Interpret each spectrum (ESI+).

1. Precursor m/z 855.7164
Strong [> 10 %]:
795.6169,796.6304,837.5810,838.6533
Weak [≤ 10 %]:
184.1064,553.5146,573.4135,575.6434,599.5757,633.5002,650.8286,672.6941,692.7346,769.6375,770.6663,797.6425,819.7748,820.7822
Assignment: Ion formula probably C53H95N2O6+. Another ion of the same compound would help confirm this. Retention 1549 s.

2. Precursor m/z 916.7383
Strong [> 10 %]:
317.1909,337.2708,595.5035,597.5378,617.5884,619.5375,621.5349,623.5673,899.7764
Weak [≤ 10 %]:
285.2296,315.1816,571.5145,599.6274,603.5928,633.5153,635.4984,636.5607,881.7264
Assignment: C59H98NO6+; most likely C59H94O6 as [M+NH4]+. No structure assigned. Retention 1554 s.

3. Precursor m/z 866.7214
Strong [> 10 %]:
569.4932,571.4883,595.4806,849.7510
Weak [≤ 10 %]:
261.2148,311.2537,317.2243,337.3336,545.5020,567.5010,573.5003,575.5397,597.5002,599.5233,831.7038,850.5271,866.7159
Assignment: Composition C55H96NO6+; not identified further. A better scan would help confirm this. Much of the strong signal is not assigned to this ion. Retention 1555 s.

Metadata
Source: Homo sapiens
Acquired on: LTQ Velos ETD
Study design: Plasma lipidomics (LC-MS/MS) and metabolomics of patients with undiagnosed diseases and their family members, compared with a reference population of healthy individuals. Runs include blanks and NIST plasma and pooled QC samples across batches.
Method: LC-MS/MS lipidomics, positive mode
Material: blood plasma
Clinical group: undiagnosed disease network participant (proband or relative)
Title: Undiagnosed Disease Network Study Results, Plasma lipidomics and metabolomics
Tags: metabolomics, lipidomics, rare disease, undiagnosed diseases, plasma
